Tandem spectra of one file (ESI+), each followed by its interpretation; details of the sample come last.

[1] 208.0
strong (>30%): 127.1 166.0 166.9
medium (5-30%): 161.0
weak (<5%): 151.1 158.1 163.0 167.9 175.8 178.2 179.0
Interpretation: Likely inorganic or metal-containing ion. This scan alone may not settle the call. Elutes at 23.7 min.

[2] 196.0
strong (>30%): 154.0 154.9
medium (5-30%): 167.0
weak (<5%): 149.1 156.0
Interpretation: Likely inorganic or metal-containing ion. This scan alone may not settle the call. Elutes at 23.8 min.

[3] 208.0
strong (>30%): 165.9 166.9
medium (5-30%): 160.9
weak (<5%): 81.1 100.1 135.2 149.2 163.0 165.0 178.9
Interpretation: Likely inorganic or metal-containing ion. This scan alone may not settle the call. Elutes at 23.8 min.

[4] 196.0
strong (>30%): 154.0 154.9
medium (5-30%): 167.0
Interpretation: Likely inorganic or metal-containing ion. This scan alone may not settle the call. Elutes at 23.8 min.

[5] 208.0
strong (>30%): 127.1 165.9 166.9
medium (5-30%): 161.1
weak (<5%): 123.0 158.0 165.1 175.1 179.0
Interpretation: Likely inorganic or metal-containing ion. This scan alone may not settle the call. Elutes at 23.8 min.

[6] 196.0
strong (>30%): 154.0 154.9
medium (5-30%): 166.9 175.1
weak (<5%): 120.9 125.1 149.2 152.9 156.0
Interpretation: Likely inorganic or metal-containing ion. This scan alone may not settle the call. Elutes at 23.8 min.

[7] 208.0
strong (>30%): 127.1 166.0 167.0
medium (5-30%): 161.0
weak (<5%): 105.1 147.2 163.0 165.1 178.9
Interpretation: Likely inorganic or metal-containing ion. This scan alone may not settle the call. Elutes at 23.8 min.

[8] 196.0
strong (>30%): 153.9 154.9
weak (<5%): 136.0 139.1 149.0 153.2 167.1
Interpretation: Likely inorganic or metal-containing ion. This scan alone may not settle the call. Elutes at 23.8 min.

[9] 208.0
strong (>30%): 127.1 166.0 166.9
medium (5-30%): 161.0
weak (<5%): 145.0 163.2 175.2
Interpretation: Likely inorganic or metal-containing ion. This scan alone may not settle the call. Elutes at 23.8 min.

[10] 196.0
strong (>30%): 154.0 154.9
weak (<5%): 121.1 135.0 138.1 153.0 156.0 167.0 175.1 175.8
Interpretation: Likely inorganic or metal-containing ion. Elutes at 23.9 min.

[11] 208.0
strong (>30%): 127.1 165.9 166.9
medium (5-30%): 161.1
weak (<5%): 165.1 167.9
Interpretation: Likely inorganic or metal-containing ion. This scan alone may not settle the call. Elutes at 23.9 min.

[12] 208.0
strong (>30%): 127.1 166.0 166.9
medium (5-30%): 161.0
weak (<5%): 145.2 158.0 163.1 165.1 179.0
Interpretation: Likely inorganic or metal-containing ion. This scan alone may not settle the call. Elutes at 23.9 min.

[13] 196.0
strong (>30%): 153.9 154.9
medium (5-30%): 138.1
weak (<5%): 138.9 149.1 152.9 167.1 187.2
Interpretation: Likely inorganic or metal-containing ion. Elutes at 23.9 min.

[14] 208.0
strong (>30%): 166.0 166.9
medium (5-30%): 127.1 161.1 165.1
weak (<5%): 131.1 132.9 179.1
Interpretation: Likely inorganic or metal-containing ion. This scan alone may not settle the call. Elutes at 23.9 min.

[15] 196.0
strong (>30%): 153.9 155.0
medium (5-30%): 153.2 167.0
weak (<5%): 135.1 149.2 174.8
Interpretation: Likely inorganic or metal-containing ion. This scan alone may not settle the call. Elutes at 23.9 min.

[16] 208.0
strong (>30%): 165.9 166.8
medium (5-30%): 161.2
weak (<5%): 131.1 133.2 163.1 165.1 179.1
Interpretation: Likely inorganic or metal-containing ion. Elutes at 24.0 min.

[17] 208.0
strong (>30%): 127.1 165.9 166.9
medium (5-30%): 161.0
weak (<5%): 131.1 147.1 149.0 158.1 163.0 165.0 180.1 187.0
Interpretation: Likely inorganic or metal-containing ion. This scan alone may not settle the call. Elutes at 24.0 min.

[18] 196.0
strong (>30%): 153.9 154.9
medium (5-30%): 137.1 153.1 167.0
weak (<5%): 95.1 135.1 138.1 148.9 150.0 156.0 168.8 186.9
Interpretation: Likely inorganic or metal-containing ion. This scan alone may not settle the call. Elutes at 24.0 min.

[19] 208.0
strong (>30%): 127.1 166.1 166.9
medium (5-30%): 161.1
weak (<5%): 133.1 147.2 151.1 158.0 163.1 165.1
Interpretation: Likely inorganic or metal-containing ion. This scan alone may not settle the call. Elutes at 24.0 min.

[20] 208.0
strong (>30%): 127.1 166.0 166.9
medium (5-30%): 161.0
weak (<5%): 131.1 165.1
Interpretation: Likely inorganic or metal-containing ion. This scan alone may not settle the call. Elutes at 24.0 min.

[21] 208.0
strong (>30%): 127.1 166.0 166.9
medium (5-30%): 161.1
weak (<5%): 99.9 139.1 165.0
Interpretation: Likely inorganic or metal-containing ion. This scan alone may not settle the call. Elutes at 24.0 min.

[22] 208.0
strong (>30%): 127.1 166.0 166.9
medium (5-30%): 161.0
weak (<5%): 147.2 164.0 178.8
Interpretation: Likely inorganic or metal-containing ion. Elutes at 24.1 min.

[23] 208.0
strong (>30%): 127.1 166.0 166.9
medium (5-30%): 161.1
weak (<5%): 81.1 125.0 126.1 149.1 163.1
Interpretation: Likely inorganic or metal-containing ion. This scan alone may not settle the call. Elutes at 24.1 min.

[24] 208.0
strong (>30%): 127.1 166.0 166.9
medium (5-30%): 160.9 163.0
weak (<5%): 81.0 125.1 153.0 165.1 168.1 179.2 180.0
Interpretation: Likely inorganic or metal-containing ion. This scan alone may not settle the call. Elutes at 24.1 min.

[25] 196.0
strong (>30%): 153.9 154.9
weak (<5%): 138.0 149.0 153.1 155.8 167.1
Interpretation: Likely inorganic or metal-containing ion. This scan alone may not settle the call. Elutes at 24.1 min.

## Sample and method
Source: Thalassiosira pseudonana
Acquired on: Thermo Scientific LTQ FT Ultra
Method: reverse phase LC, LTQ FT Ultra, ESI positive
Extract: 90:10 water:acetonitrile
Dataset: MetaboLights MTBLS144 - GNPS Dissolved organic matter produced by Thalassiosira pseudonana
